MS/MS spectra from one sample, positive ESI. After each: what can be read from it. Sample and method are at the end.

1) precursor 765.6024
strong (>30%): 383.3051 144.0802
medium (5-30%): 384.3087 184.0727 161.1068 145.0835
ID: C50H77N4O2+; most likely C25H38N2O as [2M+H]+. No structure assigned. This ion alone may not settle the call. Estimated probability 0.79. Eluted at 813 s.
Fragment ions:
m/z 144.0802 C10H10N+
m/z 161.1068 C10H13N2+
m/z 383.3051 C25H39N2O+

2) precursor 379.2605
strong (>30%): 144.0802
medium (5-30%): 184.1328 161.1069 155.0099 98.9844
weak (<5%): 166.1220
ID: Ion formula C19H40O5P+; adduct and structure open. This scan alone may not settle the call. Some main peaks are unassigned, so the spectrum may be mixed. Eluted at 815 s.

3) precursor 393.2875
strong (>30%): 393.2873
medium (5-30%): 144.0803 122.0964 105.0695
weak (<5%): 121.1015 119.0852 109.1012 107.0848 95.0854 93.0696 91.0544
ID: Likely tryptamine-C14:0, CCCCCCCCCCCCCC(=O)NCCc1c[nH]c2ccccc12 or a close isomer (C24H38N2O, [M+Na]+). Class: Indoles and derivatives. This ion alone may not settle the call. Estimated probability 0.81. Eluted at 820 s.
Fragment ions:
m/z 91.0544 C7H7+
m/z 93.0696 C7H9+
m/z 95.0854 C7H11+
m/z 105.0695 C8H9+
m/z 107.0848 C8H11+
m/z 109.1012 C8H13+
m/z 119.0852 C9H11+
m/z 121.1015 C9H13+
m/z 122.0964 C8H12N+
m/z 144.0803 C10H10N+
m/z 393.2873 C24H38N2NaO+ precursor

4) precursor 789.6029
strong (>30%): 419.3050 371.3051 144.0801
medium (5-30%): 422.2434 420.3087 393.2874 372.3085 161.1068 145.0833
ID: Fragments with one fitting formula: 161.1068 C10H13N2+, 144.0801 C10H10N+. Eluted at 822 s.

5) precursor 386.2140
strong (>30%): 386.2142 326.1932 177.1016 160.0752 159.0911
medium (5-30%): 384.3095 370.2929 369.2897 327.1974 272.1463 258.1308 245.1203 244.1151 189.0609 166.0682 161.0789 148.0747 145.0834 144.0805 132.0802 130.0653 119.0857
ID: Mass differences fit C2H4O2 to 326.1932. Fragments with one fitting formula: 159.0911 C10H11N2+, 144.0805 C10H10N+, 132.0802 C9H10N+, 130.0653 C9H8N+, 119.0857 C9H11+. Eluted at 823 s.

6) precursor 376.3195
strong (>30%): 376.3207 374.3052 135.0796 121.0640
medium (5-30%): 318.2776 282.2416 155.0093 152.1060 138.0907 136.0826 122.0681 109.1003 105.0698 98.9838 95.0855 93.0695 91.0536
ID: [M+H]+ of C24H41NO2; a weak lead is N-[2-(4-hydroxyphenyl)ethyl]hexadecanamide, CCCCCCCCCCCCCCCC(=O)NCCc1ccc(O)cc1 or something close to it. Estimated probability 0.68. Eluted at 830 s.
Candidates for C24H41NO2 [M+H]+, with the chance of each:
N-[2-(4-hydroxyphenyl)ethyl]hexadecanamide, CCCCCCCCCCCCCCCC(=O)NCCc1ccc(O)cc1: 0.18
something else: 0.82
Fragment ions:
m/z 91.0536 C7H7+
m/z 93.0695 C7H9+
m/z 95.0855 C7H11+
m/z 105.0698 C8H9+
m/z 109.1003 C8H13+
m/z 121.0640 C8H9O+
m/z 135.0796 C9H11O+
m/z 138.0907 C8H12NO+
m/z 152.1060 C9H14NO+
m/z 282.2416 C17H32NO2+
m/z 318.2776 C21H36NO+
m/z 376.3207 C24H42NO2+ precursor

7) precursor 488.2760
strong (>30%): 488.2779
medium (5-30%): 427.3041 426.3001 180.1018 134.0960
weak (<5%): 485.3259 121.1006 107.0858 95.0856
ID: Ion formula C26H43KNO5+; adduct and structure open. This ion alone may not settle the call. Estimated probability 0.95. Eluted at 845 s.
Fragment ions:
m/z 95.0856 C7H11+
m/z 107.0858 C8H11+
m/z 121.1006 C9H13+
m/z 134.0960 C9H12N+
m/z 180.1018 C10H14NO2+
m/z 488.2779 C26H43KNO5+ precursor

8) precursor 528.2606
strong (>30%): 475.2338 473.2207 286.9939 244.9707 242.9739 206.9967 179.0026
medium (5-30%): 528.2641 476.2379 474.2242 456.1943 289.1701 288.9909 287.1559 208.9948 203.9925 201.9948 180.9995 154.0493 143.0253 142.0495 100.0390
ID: Fragments with one fitting formula: 142.0495 C6H8NO3+, 100.0390 C4H6NO2+. Eluted at 846 s.

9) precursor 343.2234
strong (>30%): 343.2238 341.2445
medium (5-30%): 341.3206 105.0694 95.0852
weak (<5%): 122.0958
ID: Ion formula C20H32NaO3+; adduct and structure open. This scan alone may not settle the call. Eluted at 855 s.

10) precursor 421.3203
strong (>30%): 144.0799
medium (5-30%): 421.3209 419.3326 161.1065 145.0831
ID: C28H41N2O+; most likely C28H40N2O as [M+H]+. No structure assigned. Estimated probability 0.87. Eluted at 859 s.
Fragment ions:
m/z 144.0799 C10H10N+
m/z 161.1065 C10H13N2+
m/z 421.3209 C28H41N2O+ precursor

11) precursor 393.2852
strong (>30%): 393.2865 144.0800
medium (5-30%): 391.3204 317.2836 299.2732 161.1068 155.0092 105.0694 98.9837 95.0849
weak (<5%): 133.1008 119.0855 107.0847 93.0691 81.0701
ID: Likely tryptamine-C14:0, CCCCCCCCCCCCCC(=O)NCCc1c[nH]c2ccccc12 or a close isomer (C24H38N2O, [M+Na]+). This ion alone may not settle the call. Estimated probability 0.78. Eluted at 861 s.
Fragment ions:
m/z 81.0701 C6H9+
m/z 93.0691 C7H9+
m/z 95.0849 C7H11+
m/z 105.0694 C8H9+
m/z 107.0847 C8H11+
m/z 119.0855 C9H11+
m/z 133.1008 C10H13+
m/z 144.0800 C10H10N+
m/z 161.1068 C10H13N2+
m/z 299.2732 C22H35+
m/z 317.2836 C22H37O+
m/z 393.2865 C24H38N2NaO+ precursor

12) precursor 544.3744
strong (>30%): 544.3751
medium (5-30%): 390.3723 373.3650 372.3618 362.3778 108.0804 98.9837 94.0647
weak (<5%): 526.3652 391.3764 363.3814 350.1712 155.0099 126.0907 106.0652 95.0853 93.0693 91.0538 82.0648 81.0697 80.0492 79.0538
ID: A weak lead: LPE O-24:4, C29H54NO6P, [M+H]+. Estimated probability 0.66. Eluted at 868 s.
Fragment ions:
m/z 79.0538 C6H7+
m/z 80.0492 C5H6N+
m/z 81.0697 C6H9+
m/z 82.0648 C5H8N+
m/z 91.0538 C7H7+
m/z 93.0693 C7H9+
m/z 94.0647 C6H8N+
m/z 95.0853 C7H11+
m/z 98.9837 H4O4P+
m/z 106.0652 C7H8N+
m/z 108.0804 C7H10N+
m/z 126.0907 C7H12NO+
m/z 155.0099 C3H8O5P+
m/z 350.1712 C15H29NO6P+
m/z 362.3778 C25H48N+
m/z 372.3618 C26H46N+
m/z 390.3723 C26H48NO+
m/z 526.3652 C29H53NO5P+
m/z 544.3751 C29H55NO6P+ precursor

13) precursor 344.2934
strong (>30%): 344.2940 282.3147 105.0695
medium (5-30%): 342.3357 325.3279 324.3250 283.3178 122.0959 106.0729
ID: Ion formula C23H38NO+; adduct and structure open. Eluted at 871 s.

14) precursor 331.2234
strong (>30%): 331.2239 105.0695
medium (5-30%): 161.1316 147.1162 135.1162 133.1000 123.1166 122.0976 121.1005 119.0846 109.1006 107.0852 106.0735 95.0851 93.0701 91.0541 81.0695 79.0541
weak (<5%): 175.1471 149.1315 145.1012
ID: Ion formula probably C19H32NaO3+. This ion alone may not settle the call. Estimated probability 0.88. Eluted at 874 s.
Fragment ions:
m/z 79.0541 C6H7+
m/z 81.0695 C6H9+
m/z 91.0541 C7H7+
m/z 93.0701 C7H9+
m/z 95.0851 C7H11+
m/z 105.0695 C8H9+
m/z 107.0852 C8H11+
m/z 109.1006 C8H13+
m/z 119.0846 C9H11+
m/z 121.1005 C9H13+
m/z 123.1166 C9H15+
m/z 133.1000 C10H13+
m/z 135.1162 C10H15+
m/z 145.1012 C11H13+
m/z 147.1162 C11H15+
m/z 149.1315 C11H17+
m/z 161.1316 C12H17+
m/z 175.1471 C13H19+
m/z 331.2239 C19H32NaO3+ precursor

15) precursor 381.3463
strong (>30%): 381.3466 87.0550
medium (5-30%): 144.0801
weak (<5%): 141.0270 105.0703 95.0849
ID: Formula candidates: C23H45N2O2+, score 0.82. If right, neutral C23H44N2O2, [M+H]+. If C23H45N2O2+: main product ions: 144.0801 C10H10N+, 105.0703 C8H9+, 95.0849 C7H11+, 87.0550 C3H7N2O+. Eluted at 875 s.

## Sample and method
Species: Callyspongia (sponge)
Sample metadata: setting: Solomon Islands; extract: dichloromethane-methanol (1:1); method: C18 reversed phase, positive ESI, Bruker ImpactII Qq-TOF; material: frozen sponge tissue
Project: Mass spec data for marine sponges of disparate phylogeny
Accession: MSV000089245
